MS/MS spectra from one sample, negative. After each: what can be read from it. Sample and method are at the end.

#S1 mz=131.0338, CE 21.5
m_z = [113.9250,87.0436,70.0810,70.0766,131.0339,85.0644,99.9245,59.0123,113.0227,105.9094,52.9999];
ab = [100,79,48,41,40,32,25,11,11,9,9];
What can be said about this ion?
Precursor loses CO2 to 87.0436. The spectrum may be mixed. Retention 11.7 min.

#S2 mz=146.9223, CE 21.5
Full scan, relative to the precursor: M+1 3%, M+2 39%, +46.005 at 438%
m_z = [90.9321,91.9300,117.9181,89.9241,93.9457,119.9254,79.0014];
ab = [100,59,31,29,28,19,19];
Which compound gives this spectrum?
Likely inorganic or metal-containing ion. Retention 14.0 min.

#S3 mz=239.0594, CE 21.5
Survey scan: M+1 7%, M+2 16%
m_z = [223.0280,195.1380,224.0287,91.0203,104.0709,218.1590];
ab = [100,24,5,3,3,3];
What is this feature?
Ranked ion formulas (unconfirmed): C8H15O6S- 0.15. Retention 11.4 min.

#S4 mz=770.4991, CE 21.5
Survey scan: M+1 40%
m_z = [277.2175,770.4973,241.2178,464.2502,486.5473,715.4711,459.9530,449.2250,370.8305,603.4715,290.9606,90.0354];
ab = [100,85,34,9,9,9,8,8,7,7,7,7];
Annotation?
Lipid PS 35:3 (C41H74NO10P, [M-H]-); chains and positions are not fixed. A better scan would help confirm this. Retention 11.6 min.

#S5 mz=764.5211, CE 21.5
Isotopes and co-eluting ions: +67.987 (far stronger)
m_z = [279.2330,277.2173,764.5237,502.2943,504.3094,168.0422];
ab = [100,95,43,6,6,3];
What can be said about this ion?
Main product ions: 279.2330 C18H31O2-, 277.2173 C18H29O2-. C43H75NO8P-; most likely C43H76NO8P as [M-H]-. No structure assigned. Class: Glycerophospholipids. Retention 11.3 min.
Candidates for C43H76NO8P [M-H]-, with the chance of each: CCC=CCC=CCC=CCCCCCCCC(=O)OCC(COP(=O)(O)OCCN(C)C)OC(=O)CCCCCCCC=CCC=CCCCCC (0.30); none of these (0.70)

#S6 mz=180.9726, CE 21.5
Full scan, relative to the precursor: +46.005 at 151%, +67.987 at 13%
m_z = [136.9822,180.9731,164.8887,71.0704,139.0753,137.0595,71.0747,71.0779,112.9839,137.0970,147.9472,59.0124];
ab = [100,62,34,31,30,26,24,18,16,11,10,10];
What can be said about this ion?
Precursor loses CO2 to 136.9822. Retention 11.7 min.

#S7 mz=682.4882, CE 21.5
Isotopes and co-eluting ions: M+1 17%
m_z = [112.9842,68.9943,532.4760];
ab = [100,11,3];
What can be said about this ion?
Tentative composition C36H69NNaO9-. This ion alone may not settle the call. Retention 12.3 min.

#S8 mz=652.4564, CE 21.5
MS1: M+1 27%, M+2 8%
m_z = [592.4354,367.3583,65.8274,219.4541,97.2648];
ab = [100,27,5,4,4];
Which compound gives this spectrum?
Peaks explained: 592.4354 C31H63NO7P-, 367.3583 C24H47O2-. Ion formula C33H67NO9P-; adduct and structure open. Class: Glycerophospholipids. Retention 11.3 min.

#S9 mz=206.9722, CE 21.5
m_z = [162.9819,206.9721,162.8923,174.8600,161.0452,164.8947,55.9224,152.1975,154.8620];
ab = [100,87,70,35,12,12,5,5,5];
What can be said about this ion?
Likely inorganic or metal-containing ion. The spectrum may be mixed. Retention 13.7 min.

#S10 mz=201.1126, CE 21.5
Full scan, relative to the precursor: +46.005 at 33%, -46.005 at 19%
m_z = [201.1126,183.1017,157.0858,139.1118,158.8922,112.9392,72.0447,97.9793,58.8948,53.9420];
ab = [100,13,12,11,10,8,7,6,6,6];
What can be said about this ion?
Tentative composition C10H17O4-. A better scan would help confirm this. Retention 13.2 min.

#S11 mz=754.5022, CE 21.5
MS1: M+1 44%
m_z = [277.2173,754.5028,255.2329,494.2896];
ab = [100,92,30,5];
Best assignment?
C41H73NO9P-; most likely C41H74NO9P as [M-H]-. No structure assigned. Class: Glycerophospholipids. Retention 12.0 min.
Candidates for C41H74NO9P [M-H]-, with the chance of each: CCC=CCC=CCC=CCCCCCCCC(=O)OC(COC(=O)CCCCCCCCCCCCCCC)COP(=O)(O)OCCNC(C)=O (in silico) (0.08); CCC=CCC=CCC=CCCCCCCCC(=O)OCC(COP(=O)(O)OCCNC(=O)CCCCC)OC(=O)CCCCCCCCCCC (0.05); none of these (0.87)

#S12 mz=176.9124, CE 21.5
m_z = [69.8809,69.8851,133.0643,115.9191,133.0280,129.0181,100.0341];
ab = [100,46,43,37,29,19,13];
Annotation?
Likely inorganic or metal-containing ion. A better scan would help confirm this. Retention 11.9 min.

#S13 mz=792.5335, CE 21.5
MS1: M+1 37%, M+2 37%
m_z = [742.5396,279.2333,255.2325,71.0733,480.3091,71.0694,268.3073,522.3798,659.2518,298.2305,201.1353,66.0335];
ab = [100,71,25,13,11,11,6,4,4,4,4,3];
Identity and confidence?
Fragment formulas: 279.2333 C18H31O2-, 255.2325 C16H31O2-. Tentative composition C42H80ClNO8P-. Class: Glycerophospholipids. Retention 14.0 min.

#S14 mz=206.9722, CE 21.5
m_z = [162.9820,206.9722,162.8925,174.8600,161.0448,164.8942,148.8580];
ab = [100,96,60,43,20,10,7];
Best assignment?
Likely inorganic or metal-containing ion. The spectrum may be mixed. Retention 11.5 min.

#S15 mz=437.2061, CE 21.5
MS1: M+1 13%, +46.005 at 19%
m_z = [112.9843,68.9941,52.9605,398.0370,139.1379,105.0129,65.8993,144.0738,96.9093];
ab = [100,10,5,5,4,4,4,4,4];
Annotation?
Tentative composition C23H30N2NaO5-. This ion alone may not settle the call. Retention 12.4 min.

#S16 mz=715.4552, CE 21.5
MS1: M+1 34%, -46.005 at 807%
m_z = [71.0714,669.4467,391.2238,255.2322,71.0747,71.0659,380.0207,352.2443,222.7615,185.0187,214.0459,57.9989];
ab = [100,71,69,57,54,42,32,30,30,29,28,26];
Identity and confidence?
Ion formula C38H68O10P-; adduct and structure open. A better scan would help confirm this. Retention 12.7 min.

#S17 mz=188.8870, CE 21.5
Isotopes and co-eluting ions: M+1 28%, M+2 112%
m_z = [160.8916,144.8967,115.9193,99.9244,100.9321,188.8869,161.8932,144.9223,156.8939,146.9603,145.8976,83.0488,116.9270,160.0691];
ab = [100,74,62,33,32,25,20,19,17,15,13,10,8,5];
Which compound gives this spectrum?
Likely inorganic or metal-containing ion. Retention 10.9 min.

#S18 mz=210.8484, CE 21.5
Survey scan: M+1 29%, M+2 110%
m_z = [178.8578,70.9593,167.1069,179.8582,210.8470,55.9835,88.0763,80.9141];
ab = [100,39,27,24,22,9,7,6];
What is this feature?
Likely inorganic or metal-containing ion. Retention 13.0 min.

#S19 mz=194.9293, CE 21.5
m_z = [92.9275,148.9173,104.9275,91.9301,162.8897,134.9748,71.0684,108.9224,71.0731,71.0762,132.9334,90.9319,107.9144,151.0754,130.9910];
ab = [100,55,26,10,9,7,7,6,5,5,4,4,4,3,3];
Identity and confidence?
Likely inorganic or metal-containing ion. The spectrum may be mixed. Retention 12.0 min.

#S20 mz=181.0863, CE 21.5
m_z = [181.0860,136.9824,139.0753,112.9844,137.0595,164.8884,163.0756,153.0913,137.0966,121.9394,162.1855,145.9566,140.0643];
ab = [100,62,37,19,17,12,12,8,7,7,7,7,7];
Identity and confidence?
Precursor loses C2H2O to 139.0753. The spectrum may be mixed. Retention 13.6 min.

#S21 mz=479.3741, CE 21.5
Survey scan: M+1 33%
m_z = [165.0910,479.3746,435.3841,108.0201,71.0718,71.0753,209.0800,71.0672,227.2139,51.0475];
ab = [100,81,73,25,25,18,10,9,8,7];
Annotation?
Precursor loses CO2 to 435.3841. Retention 11.8 min.

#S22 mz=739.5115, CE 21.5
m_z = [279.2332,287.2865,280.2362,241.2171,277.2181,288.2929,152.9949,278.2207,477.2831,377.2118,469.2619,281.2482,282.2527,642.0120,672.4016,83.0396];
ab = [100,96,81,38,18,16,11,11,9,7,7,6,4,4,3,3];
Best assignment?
Lipid PE 36:4 (C41H74NO8P, [M-H]-); chains and positions are not fixed. What was isolated is the M+1 isotope of that ion. The spectrum may be mixed. Retention 13.5 min.

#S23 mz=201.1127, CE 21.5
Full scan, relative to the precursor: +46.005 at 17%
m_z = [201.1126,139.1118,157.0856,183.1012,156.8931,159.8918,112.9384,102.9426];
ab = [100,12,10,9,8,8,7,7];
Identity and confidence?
Ion formula C10H17O4-; adduct and structure open. Retention 12.7 min.

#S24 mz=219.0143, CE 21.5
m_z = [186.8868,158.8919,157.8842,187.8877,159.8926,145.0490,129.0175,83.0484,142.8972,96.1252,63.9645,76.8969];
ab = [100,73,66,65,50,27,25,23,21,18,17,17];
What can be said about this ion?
Likely inorganic or metal-containing ion. The spectrum may be mixed. Retention 11.2 min.

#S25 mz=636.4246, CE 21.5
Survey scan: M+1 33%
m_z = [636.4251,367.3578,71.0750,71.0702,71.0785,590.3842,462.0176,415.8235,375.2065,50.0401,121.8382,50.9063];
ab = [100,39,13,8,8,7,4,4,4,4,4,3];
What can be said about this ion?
Tentatively the lipid LPS 26:0 (C32H64NO9P, [M-H]-). Retention 11.4 min.

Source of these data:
Species: Solanum lycopersicum
Acquired on: Thermo Q Exactive Plus Orbitrap
Run details: extract: isopropanol/chloroform/methanol lipid extraction; treatment: control (no waterlogging); strain: Moneymaker; method: C30 reversed phase, negative mode; material: roots; chromatography: Reversed phase; Thermo Accucore C30 (150 x 2.1mm,2.6um)
Dataset: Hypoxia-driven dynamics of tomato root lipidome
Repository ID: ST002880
